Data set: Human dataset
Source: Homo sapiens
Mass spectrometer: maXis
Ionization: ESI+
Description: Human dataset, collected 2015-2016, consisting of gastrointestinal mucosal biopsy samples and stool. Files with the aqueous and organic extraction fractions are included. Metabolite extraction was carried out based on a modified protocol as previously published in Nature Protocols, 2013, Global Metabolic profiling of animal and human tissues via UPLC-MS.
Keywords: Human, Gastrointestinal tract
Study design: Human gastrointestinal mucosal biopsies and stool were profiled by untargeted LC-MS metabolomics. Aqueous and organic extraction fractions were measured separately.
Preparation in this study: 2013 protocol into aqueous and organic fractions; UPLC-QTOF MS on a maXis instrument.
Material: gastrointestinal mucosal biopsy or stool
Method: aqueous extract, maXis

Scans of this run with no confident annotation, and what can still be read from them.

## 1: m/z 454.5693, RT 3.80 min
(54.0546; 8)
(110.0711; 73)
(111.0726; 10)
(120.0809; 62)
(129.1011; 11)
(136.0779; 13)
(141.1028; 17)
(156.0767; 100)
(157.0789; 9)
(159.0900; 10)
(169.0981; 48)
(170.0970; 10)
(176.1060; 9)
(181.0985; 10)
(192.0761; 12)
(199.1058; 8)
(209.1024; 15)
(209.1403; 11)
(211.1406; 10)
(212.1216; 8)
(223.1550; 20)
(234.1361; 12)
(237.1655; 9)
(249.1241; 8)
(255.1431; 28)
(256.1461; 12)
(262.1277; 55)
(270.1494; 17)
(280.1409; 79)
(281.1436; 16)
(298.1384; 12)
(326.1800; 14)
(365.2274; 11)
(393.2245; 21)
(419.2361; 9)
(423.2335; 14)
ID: Low-mass fragments fit 141.1028 C7H13N2O+, 120.0809 C8H10N+. Commonly read as 120.0809 (phenylalanine immonium), though other structures fit. Formula: undetermined. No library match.

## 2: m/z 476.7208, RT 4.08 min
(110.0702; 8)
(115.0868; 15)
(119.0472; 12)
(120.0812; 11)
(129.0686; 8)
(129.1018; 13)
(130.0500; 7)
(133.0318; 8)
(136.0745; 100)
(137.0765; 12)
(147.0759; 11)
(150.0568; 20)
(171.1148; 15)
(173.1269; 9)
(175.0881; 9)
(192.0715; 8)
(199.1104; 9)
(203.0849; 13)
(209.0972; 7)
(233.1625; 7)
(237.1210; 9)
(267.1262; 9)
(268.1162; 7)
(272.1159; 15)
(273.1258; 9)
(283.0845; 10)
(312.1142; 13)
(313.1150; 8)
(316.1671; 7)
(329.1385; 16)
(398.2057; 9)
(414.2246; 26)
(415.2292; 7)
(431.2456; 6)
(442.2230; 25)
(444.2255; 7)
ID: Low-mass fragments fit 130.0500 C5H8NO3+, 120.0812 C8H10N+, 115.0868 C5H11N2O+, 110.0702 C5H8N3+. Formula: undetermined. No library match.

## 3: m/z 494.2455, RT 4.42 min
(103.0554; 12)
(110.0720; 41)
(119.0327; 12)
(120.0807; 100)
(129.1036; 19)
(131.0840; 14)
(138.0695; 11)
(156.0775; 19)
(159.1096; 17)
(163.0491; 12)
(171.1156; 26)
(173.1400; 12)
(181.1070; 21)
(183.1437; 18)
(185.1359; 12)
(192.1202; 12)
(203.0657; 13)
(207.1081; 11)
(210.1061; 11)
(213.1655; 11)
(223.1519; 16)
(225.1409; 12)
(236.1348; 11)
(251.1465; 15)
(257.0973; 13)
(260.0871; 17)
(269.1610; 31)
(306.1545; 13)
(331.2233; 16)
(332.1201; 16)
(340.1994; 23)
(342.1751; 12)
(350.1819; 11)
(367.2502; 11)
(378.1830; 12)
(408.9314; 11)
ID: Low-mass fragments fit 171.1156 C13H15+, 120.0807 C8H10N+. Commonly read as 120.0807 (phenylalanine immonium), though other structures fit. Formula: undetermined. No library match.

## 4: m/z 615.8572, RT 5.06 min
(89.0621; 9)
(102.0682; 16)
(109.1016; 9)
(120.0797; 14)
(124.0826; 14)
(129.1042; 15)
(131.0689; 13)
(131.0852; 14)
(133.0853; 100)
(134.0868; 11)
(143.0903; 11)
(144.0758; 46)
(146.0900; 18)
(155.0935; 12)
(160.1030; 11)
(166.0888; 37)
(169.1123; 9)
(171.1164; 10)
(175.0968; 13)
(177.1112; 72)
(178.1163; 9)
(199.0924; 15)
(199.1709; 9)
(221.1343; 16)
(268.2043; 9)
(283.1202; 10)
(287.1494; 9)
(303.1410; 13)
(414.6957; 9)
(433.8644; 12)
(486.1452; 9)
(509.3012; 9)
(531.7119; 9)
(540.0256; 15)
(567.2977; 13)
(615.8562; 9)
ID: Low-mass fragments fit 171.1164 C13H15+, 144.0758 C5H10N3O2+, 131.0852 C10H11+, 120.0797 C8H10N+, 109.1016 C8H13+. Formula: undetermined. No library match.

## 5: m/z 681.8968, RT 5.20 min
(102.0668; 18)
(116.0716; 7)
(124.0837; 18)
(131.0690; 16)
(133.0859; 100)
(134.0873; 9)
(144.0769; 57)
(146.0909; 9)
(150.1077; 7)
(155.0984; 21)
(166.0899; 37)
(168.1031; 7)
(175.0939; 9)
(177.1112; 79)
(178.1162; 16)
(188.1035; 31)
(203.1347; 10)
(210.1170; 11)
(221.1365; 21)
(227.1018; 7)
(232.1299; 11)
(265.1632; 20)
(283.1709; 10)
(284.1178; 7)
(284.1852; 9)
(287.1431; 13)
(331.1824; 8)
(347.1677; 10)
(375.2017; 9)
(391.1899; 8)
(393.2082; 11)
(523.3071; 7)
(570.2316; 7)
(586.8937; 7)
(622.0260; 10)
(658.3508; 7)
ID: Low-mass fragments fit 146.0909 C5H12N3O2+, 133.0859 C6H13O3+. Commonly read as 133.0859 (polyethylene glycol unit), though other structures fit. Formula: undetermined. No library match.

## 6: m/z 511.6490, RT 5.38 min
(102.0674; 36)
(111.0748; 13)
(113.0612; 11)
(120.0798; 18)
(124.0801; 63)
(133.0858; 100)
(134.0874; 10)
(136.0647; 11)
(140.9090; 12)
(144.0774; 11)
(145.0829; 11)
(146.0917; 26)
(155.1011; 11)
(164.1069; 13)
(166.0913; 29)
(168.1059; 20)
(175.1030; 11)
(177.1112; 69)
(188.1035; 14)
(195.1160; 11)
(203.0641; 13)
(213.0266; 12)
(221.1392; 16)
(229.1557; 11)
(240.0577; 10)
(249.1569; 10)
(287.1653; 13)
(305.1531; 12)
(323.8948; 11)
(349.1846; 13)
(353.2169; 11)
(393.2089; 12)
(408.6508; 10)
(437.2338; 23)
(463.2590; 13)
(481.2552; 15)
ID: Low-mass fragments fit 164.1069 C10H14NO+, 120.0798 C8H10N+. Commonly read as 120.0798 (phenylalanine immonium), though other structures fit. Formula: undetermined. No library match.

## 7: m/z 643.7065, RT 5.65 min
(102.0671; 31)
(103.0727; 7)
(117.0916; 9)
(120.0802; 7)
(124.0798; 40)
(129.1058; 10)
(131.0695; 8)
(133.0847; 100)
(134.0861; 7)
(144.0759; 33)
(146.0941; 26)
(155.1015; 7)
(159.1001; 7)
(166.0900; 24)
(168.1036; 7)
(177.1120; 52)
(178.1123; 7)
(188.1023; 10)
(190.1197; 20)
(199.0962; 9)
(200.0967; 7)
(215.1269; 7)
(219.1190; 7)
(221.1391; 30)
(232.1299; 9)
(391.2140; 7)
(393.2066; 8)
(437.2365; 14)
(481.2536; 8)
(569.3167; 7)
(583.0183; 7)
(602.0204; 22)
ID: Low-mass fragments fit 120.0802 C8H10N+, 117.0916 C6H13O2+. Formula: undetermined. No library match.

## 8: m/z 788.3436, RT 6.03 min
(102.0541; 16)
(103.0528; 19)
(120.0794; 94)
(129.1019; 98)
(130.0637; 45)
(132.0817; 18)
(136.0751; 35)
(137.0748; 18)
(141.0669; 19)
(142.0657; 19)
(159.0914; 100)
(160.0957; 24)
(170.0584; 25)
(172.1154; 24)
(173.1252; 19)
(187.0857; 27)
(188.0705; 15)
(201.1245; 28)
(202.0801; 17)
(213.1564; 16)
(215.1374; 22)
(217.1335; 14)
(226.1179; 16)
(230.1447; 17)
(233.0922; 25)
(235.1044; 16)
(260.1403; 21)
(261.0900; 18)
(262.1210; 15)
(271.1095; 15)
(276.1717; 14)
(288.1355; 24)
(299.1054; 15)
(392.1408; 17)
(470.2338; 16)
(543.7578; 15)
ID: Low-mass fragments fit 142.0657 C10H8N+, 102.0541 C4H8NO2+. Formula: undetermined. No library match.

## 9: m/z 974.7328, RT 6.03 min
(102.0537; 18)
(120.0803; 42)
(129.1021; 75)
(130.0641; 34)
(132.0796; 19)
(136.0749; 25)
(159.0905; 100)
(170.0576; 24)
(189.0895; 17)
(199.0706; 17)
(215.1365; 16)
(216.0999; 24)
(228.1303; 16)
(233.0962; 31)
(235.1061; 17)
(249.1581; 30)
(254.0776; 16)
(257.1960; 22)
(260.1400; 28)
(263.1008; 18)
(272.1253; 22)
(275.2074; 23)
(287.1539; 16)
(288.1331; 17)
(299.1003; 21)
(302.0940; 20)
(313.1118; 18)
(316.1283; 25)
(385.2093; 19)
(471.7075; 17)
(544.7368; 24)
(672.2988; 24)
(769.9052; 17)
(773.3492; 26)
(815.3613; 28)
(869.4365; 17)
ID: Low-mass fragments fit 159.0905 C10H11N2+, 132.0796 C9H10N+, 130.0641 C9H8N+, 120.0803 C8H10N+, 102.0537 C4H8NO2+. Commonly read as 159.0905 (tryptophan immonium), 130.0641 (indole methylene), 120.0803 (phenylalanine immonium), though other structures fit. Formula: undetermined. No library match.

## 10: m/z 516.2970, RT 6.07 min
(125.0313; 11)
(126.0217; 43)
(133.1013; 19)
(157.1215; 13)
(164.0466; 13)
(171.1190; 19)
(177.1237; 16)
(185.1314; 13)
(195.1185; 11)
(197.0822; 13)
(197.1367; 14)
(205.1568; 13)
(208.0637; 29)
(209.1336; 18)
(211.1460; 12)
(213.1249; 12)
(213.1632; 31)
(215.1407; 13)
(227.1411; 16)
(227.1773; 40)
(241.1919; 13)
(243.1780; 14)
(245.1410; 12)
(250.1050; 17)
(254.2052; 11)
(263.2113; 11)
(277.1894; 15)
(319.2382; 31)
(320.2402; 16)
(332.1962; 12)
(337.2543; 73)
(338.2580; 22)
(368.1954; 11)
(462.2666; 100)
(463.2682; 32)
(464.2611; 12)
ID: Likely Taurocholic acid, CC(CCC(=O)NCCS(=O)(=O)O)C1CCC2C3C(O)CC4CC(O)CCC4(C)C3CC(O)C12C or a close isomer (C26H45NO7S, [M+H]+). Likely class: Steroids and steroid derivatives.
Peak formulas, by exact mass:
- 126.0217 C2H8NO3S+
- 133.1013 C10H13+
- 157.1215 C9H17O2+
- 164.0466 C9H8O3+•
- 171.1190 C10H19S+
- 185.1314 C14H17+
- 195.1185 C12H19S+
- 197.0822 C7H17O4S+
- 205.1568 C14H21O+
- 208.0637 C7H14NO4S+
- 209.1336 C13H21S+
- 211.1460 C16H19+
- 213.1632 C16H21+
- 227.1411 C16H19O+
- 227.1773 C17H23+
- 243.1780 C14H27OS+
- 245.1410 C15H19NO2+•
- 250.1050 C13H16NO4+
- 337.2543 C21H37OS+ (C5H9NO6 lost)
- 462.2666 C26H40NO4S+ (3 H2O lost)
Candidates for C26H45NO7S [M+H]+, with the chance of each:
- CC(CCC(=O)NCCS(=O)(=O)O)C1CCC2C3(O)CCC4CC(O)CCC4(C)C3CC(O)C12C 0.08
- Taurocholic acid, CC(CCC(=O)NCCS(=O)(=O)O)C1CCC2C3C(O)CC4CC(O)CCC4(C)C3CC(O)C12C 0.05
- not listed 0.87

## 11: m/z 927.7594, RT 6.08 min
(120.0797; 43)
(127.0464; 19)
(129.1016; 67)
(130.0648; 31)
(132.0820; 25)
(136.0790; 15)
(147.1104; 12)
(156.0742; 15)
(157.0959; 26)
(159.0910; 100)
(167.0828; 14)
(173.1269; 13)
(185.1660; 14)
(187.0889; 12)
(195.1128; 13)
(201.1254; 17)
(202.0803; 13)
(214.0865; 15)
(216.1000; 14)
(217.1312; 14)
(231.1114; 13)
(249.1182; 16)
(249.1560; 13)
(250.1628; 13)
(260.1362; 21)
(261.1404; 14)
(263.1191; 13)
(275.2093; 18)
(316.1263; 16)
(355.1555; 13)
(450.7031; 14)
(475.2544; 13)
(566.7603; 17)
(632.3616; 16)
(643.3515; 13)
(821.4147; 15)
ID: Low-mass fragments fit 159.0910 C10H11N2+, 130.0648 C9H8N+, 120.0797 C8H10N+. Commonly read as 159.0910 (tryptophan immonium), 130.0648 (indole methylene), 120.0797 (phenylalanine immonium), though other structures fit. Formula: undetermined. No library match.

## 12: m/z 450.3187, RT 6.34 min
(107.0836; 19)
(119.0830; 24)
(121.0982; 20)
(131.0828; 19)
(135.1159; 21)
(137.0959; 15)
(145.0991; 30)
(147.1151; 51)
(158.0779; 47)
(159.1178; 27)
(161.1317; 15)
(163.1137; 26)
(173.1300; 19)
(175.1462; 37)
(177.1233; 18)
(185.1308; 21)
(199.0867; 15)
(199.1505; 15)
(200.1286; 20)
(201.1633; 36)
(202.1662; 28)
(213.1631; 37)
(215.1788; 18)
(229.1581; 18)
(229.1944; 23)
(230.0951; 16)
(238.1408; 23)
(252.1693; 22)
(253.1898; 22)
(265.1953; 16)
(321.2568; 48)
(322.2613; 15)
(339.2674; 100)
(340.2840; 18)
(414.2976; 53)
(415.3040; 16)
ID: The ion is C26H44NO5+. A better scan would help confirm this.

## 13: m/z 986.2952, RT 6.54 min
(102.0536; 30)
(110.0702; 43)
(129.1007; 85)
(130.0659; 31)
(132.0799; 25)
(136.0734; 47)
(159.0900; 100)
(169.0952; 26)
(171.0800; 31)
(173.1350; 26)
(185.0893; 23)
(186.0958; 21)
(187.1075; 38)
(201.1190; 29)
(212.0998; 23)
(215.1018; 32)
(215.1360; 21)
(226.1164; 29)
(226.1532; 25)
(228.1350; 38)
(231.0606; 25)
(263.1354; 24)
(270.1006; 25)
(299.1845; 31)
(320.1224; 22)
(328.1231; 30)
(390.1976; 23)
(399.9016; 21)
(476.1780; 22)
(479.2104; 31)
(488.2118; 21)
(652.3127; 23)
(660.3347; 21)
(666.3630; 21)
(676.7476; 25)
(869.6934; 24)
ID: Low-mass fragments fit 132.0799 C9H10N+, 110.0702 C5H8N3+, 102.0536 C4H8NO2+. Commonly read as 110.0702 (histidine immonium), though other structures fit. Formula: undetermined. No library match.

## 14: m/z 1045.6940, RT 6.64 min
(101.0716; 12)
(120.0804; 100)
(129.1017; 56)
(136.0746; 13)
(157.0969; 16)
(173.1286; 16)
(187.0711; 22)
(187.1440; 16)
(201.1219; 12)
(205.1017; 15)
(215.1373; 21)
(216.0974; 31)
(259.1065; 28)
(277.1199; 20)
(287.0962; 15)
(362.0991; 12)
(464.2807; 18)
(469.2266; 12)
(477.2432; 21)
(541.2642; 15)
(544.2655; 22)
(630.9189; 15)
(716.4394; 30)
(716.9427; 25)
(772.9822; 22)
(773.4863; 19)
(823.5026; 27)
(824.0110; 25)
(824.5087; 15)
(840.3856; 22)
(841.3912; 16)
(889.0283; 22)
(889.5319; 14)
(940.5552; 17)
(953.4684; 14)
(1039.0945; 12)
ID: Low-mass fragments fit 120.0804 C8H10N+, 101.0716 C4H9N2O+. Commonly read as 120.0804 (phenylalanine immonium), though other structures fit. Formula: undetermined. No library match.

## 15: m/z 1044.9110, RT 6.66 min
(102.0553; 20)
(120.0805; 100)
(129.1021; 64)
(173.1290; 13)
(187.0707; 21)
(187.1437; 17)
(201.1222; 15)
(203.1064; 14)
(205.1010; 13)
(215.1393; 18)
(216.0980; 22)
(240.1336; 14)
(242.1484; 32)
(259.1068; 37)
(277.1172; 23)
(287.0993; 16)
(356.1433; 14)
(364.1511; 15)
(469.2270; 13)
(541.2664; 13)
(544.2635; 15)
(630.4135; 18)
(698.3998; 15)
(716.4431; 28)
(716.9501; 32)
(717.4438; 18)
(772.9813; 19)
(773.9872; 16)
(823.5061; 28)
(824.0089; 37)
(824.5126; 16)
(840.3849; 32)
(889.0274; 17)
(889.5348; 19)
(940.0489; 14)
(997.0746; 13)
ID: Low-mass fragments fit 120.0805 C8H10N+, 102.0553 C4H8NO2+. Commonly read as 120.0805 (phenylalanine immonium), though other structures fit. Formula: undetermined. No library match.

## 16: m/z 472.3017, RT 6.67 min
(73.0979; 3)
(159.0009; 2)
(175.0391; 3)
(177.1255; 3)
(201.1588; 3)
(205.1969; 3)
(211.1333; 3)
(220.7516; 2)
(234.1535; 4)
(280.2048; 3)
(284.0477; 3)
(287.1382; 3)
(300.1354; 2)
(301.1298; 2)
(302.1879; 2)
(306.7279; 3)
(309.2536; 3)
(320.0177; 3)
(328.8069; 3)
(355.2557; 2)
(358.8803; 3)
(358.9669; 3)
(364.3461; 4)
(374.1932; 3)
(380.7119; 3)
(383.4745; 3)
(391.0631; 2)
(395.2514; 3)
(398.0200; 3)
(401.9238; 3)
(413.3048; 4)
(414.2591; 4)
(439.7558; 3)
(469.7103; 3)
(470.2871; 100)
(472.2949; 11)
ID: Tentative composition C26H43NNaO5+.
